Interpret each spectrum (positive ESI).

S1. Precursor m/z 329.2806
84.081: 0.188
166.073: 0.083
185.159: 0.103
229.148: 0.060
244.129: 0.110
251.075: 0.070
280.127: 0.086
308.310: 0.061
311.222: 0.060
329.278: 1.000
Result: Tentative composition C18H37N2O3+. This scan alone may not settle the call. RT = 4.5 min

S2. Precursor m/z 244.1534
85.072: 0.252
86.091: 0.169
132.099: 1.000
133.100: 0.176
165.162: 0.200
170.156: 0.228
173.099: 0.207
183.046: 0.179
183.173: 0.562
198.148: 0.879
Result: Precursor loses CH2O2 to 198.148. No confident formula. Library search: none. RT = 4.5 min

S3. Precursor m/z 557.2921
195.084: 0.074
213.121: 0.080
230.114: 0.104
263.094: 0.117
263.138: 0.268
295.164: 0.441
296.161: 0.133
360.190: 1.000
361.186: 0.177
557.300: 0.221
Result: Ion C29H41N4O7+, likely [M+H]+ of C29H40N4O7; structure open. This scan alone may not settle the call. RT = 4.5 min.
Peaks: m/z 230.114 C9H16N3O4+; m/z 263.138 C14H19N2O3+; m/z 360.190 C19H26N3O4+; m/z 557.300 precursor

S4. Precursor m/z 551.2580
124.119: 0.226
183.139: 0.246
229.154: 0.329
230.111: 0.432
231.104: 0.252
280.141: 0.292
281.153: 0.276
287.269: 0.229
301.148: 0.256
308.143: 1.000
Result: Ion C28H35N6O6+, likely [M+H]+ of C28H34N6O6; structure open. Likely class: Carboxylic acids and derivatives. This scan alone may not settle the call. RT = 4.5 min.
Peaks: m/z 183.139 C11H19O2+; m/z 229.154 C11H21N2O3+; m/z 280.141 C12H18N5O3+; m/z 301.148 C12H21N4O5+; m/z 308.143 C23H18N+

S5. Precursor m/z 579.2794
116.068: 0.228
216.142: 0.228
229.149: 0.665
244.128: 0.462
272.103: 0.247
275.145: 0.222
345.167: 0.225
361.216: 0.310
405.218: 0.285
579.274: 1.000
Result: Ion C29H40N4NaO7+, likely [M+Na]+ of C29H40N4O7; structure open. This ion alone may not settle the call. RT = 4.6 min

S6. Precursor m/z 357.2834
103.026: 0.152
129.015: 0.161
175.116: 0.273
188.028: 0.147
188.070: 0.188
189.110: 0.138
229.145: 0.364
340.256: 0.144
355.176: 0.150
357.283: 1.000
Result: Tentative composition C18H37N4O3+. This scan alone may not settle the call. RT = 4.6 min

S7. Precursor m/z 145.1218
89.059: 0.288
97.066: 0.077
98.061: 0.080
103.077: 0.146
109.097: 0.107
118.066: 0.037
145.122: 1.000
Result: Ion formula C8H17O2+; adduct and structure open. This scan alone may not settle the call. RT = 4.6 min

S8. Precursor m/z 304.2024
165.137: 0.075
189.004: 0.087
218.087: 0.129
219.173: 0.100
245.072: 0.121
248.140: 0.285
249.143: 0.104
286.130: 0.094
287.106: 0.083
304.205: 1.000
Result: Tentative composition C17H26N3O2+. This scan alone may not settle the call. RT = 4.7 min

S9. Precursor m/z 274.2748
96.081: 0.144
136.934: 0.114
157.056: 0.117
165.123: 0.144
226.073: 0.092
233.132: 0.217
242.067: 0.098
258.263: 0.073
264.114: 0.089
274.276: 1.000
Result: Tentative composition C16H36NO2+. This scan alone may not settle the call. RT = 4.7 min

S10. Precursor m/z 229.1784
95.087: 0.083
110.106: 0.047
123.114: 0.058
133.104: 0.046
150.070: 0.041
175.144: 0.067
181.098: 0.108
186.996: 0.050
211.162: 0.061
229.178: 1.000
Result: Tentative composition C13H25O3+. This scan alone may not settle the call. RT = 4.8 min

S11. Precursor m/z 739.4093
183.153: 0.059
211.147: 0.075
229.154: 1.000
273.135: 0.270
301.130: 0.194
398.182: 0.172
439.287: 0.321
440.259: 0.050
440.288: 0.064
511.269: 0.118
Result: Tentative composition C37H55N8O8+. RT = 4.8 min.
Peaks: m/z 211.147 C16H19+

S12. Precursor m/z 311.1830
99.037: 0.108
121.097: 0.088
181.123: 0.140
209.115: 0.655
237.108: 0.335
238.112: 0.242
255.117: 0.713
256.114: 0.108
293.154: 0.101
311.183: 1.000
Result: Tentative composition C17H27O5+. This scan alone may not settle the call. RT = 4.9 min

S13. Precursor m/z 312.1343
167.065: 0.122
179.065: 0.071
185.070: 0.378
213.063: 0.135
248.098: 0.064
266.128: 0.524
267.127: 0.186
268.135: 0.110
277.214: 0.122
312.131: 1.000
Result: Tentative composition C17H18N3O3+. RT = 4.9 min.
Peaks: m/z 185.070 C11H9N2O+; m/z 213.063 C12H9N2O2+ loss of C5H9NO; m/z 266.128 C16H16N3O+ loss of CH2O2; m/z 312.131 precursor

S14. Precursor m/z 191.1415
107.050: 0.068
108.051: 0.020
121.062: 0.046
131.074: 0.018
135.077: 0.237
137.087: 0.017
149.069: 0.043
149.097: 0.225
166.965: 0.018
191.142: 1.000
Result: Ion formula C13H19O+; adduct and structure open. This scan alone may not settle the call. RT = 5.0 min

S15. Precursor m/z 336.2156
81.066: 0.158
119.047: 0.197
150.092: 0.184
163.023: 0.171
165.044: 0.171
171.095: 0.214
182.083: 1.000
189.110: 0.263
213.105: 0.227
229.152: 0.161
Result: Ion formula C19H30NO4+; adduct and structure open. This scan alone may not settle the call. RT = 5.0 min

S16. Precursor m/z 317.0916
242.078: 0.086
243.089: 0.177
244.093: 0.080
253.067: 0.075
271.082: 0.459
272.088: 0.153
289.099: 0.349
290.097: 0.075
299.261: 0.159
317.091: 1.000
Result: Ion formula C19H13N2O3+; adduct and structure open. This scan alone may not settle the call. RT = 5.0 min

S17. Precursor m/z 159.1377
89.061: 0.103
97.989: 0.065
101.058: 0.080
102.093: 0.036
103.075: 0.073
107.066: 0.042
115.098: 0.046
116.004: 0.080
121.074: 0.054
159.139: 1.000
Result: Ion C9H19O2+, likely [M+H]+ of C9H18O2; structure open. RT = 5.1 min

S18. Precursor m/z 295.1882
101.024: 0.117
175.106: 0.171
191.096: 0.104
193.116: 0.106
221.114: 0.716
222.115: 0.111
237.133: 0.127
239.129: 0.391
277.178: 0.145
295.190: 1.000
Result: Ion formula C17H27O4+; adduct and structure open. This scan alone may not settle the call. RT = 5.1 min

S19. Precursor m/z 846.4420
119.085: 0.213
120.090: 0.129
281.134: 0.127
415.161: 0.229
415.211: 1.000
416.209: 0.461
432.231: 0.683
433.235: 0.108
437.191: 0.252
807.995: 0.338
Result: Tentative composition C48H64NO12+. This ion alone may not settle the call. RT = 5.2 min.
Peaks: m/z 119.085 C9H11+; m/z 281.134 C22H17+; m/z 415.161 C19H27O10+; m/z 415.211 C24H31O6+; m/z 432.231 C31H30NO+

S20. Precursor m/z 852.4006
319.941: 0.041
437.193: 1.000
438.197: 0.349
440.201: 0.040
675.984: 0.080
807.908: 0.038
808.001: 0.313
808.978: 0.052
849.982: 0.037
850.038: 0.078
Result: Tentative composition C48H60NaO12+. What was isolated is the M+1 isotope of that ion. RT = 5.2 min

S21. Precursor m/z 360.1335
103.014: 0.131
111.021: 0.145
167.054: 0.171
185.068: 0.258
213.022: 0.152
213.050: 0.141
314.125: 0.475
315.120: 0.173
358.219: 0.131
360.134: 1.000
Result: Ion formula C21H18N3O3+; adduct and structure open. This scan alone may not settle the call. RT = 5.3 min

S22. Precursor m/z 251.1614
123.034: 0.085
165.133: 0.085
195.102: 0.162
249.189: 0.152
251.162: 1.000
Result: Tentative composition C15H23O3+. This scan alone may not settle the call. RT = 5.3 min

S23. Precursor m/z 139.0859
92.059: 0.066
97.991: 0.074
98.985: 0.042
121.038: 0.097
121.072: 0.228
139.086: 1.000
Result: Tentative composition C7H11N2O+. RT = 5.3 min

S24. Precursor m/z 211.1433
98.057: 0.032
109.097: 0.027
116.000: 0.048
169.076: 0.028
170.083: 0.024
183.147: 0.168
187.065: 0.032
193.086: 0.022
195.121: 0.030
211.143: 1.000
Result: Tentative composition C11H19N2O2+. RT = 5.3 min

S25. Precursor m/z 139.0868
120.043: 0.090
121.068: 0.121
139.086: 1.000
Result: Ion formula C7H11N2O+; adduct and structure open. RT = 5.4 min

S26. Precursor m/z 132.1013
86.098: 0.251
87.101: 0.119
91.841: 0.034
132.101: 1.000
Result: Tentative composition C6H14NO2+. This scan alone may not settle the call. RT = 5.4 min

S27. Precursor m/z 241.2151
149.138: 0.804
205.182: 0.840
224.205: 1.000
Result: Tentative composition C15H29O2+. This scan alone may not settle the call. RT = 5.4 min

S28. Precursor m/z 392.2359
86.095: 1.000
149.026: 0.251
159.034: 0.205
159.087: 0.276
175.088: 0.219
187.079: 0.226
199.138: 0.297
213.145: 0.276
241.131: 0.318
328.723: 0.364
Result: Small ions: 86.095 C5H12N+. Commonly read as 86.095 (leucine or isoleucine immonium), though other structures fit. No confident formula. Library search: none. RT = 5.4 min

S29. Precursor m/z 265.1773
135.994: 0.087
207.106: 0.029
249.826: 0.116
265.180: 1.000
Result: Tentative composition C14H26NaO3+. This ion alone may not settle the call. RT = 5.5 min

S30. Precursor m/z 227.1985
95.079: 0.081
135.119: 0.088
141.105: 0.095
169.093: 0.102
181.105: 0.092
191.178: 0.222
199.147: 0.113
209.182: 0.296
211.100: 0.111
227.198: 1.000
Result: Tentative composition C14H27O2+. This scan alone may not settle the call. RT = 5.5 min

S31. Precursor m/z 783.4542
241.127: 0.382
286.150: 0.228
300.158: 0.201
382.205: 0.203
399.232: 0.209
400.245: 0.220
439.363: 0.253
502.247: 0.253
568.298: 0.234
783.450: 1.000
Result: Tentative composition C40H63N8O6S+. This scan alone may not settle the call. RT = 5.5 min.
Peaks: m/z 568.298 C30H42N5O4S+; m/z 783.450 precursor
Chance of each structure for C40H62N8O6S [M+H]+: 24% Lugdunin, CC(C)CC1NC(=O)C(Cc2c[nH]c3ccccc23)NC(=O)C(C(C)C)NC(=O)C2CSC(N2)C(C(C)C)NC(=O)C(C(C)C)NC(=O)C(C(C)C)NC1=O; 5% CCC(C)C1NC(=O)C(Cc2c[nH]c3ccccc23)NC(=O)C(C(C)C)NC(=O)C2CSC(N2)C(C(C)C)NC(=O)C(C(C)C)NC(=O)C(C(C)C)NC1=O; 4% CC(C)CC1NC(=O)C(C(C)C)NC(=O)C(C(C)C)NC(=O)C(C(C)C)NC(=O)C2CSC(N2)C(C(C)C)NC(=O)C(Cc2c[nH]c3ccccc23)NC1=O; 67% none of these

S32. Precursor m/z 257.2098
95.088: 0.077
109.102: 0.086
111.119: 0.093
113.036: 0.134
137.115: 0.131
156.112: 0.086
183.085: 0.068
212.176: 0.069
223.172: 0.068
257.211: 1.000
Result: Tentative composition C15H29O3+. This scan alone may not settle the call. RT = 5.5 min

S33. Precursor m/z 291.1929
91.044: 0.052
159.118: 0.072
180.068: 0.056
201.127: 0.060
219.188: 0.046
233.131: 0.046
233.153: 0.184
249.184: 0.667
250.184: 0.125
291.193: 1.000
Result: Ion formula C18H27O3+; adduct and structure open. This scan alone may not settle the call. RT = 5.7 min.
Peaks: m/z 159.118 C12H15+; m/z 201.127 C14H17O+ loss of C4H10O2; m/z 233.153 C15H21O2+ loss of C3H6O; m/z 249.184 C16H25O2+ loss of C2H2O; m/z 291.193 precursor
Chance of each structure for C18H26O3 [M+H]+: 12% Octinoxate, CCCCC(CC)COC(=O)C=Cc1ccc(OC)cc1; 3% COc1cc(C)c(OC(C)=O)c2c1C(C)CCC2C(C)C; 85% none of these

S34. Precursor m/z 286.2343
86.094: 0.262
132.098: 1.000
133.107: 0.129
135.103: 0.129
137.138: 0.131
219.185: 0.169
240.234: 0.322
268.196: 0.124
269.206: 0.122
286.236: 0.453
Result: Ion formula C16H32NO3+; adduct and structure open. This scan alone may not settle the call. Some main peaks are unassigned, so the spectrum may be mixed. RT = 5.7 min

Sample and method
Species: Staphylococcus lugdunensis
Mass spectrometer: maXis
Setting: healthy human skin isolate
Extract: methanol
Medium: Tryptic Soy Broth
Material: bacterial culture supernatant extract
Data set: Staphylococcus healthy skin isolates
